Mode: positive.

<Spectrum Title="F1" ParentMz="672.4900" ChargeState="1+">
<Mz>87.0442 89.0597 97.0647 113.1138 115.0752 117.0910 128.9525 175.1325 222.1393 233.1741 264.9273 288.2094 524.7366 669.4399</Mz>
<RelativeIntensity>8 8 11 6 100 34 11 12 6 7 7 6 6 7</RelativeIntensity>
<label>"C4H7O2+" "C4H9O2+" "C6H9O+" "" "C6H11O2+" "C6H13O2+" "" "C9H19O3+" "" "C12H25O4+" "" "" "" ""</label>
</Spectrum>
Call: Ion C33H70NO12+, likely [M+NH4]+ of C33H66O12; structure open. Elutes at 9.7 min.
Structure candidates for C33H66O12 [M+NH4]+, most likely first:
- CC(O)COC(C)COC(C)COC(C)COC(C)COC(C)COC(C)COC(C)COC(C)COC(C)COCC1CO1 (in silico): 0.13
- other: 0.87

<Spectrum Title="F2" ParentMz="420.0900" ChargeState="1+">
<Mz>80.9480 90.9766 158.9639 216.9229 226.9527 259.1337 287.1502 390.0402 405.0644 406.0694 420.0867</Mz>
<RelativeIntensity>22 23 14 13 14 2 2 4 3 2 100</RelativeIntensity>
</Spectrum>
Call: Reads as inorganic or metal-containing ion. Elutes at 9.6 min.

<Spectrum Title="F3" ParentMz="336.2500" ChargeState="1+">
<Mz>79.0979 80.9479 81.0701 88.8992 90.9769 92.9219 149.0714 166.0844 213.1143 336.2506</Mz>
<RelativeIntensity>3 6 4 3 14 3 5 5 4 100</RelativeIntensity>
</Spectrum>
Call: Best ion formula, uncertain: C18H35NNaO3+. Elutes at 9.7 min.

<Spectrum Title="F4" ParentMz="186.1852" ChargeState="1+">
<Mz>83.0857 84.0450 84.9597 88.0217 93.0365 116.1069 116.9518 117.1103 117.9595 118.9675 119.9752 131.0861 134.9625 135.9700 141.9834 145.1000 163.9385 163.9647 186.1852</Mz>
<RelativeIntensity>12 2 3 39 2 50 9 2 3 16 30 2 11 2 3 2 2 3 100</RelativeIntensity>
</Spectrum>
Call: Ion C11H24NO+, likely [M+H]+ of C11H23NO; structure open. Elutes at 9.7 min.

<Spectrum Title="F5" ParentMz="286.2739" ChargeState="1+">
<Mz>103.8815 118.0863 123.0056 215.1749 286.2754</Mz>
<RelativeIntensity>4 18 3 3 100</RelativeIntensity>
<label>"" "C5H12NO2+ (C12H24 lost)" "" "" "precursor"</label>
</Spectrum>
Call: Ion C17H36NO2+, likely [M+H]+ of C17H35NO2; structure open. Elutes at 9.7 min.
Structure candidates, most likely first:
- DDAIP, CCCCCCCCCCCCOC(=O)C(C)N(C)C as [M+H]+: 0.18
- (2-dodecoxy-2-oxoethyl)-trimethylazanium, CCCCCCCCCCCCOC(=O)C[N+](C)(C)C as [M]+: 0.04
- other: 0.78

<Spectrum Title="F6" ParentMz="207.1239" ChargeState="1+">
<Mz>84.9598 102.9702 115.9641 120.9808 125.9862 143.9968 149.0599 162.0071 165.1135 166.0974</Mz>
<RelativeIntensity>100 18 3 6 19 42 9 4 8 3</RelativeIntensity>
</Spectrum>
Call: Best ion formula, uncertain: C10H15N4O+. This spectrum alone may not be enough to confirm it. Some main peaks are unassigned, so the spectrum may be mixed. Elutes at 9.6 min.

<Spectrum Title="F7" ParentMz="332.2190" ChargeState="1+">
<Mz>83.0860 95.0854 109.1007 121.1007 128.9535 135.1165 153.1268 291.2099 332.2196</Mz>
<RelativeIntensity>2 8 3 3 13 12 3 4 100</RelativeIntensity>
<label>"C6H11+" "C7H11+" "C8H13+" "C9H13+" "" "C10H15+ (C8H16NNaO3 lost)" "C10H17O+ (C8H14NNaO2 lost)" "" "precursor"</label>
</Spectrum>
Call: Best ion formula, uncertain: C18H31NNaO3+. Elutes at 9.7 min.
Structure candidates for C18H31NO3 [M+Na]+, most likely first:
- CCCCCCCC1=NOC(CCCCC2CCC(=O)O2)C1: 0.46
- other: 0.54

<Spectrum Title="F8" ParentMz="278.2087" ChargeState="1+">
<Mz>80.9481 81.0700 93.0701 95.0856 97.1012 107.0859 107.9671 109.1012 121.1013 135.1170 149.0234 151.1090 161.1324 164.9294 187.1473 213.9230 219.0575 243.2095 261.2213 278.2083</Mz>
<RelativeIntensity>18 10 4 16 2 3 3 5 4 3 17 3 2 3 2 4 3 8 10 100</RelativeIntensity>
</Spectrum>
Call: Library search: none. No formula scored well. By mass alone: 109.1012 C8H13+, 97.1012 C7H13+, 95.0856 C7H11+, 81.0700 C6H9+. Elutes at 9.7 min.

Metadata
Acquired on: Q Exactive
Run type: blank
Method: positive mode
Data set: Marine DOM Hawaii K-Bay Survey
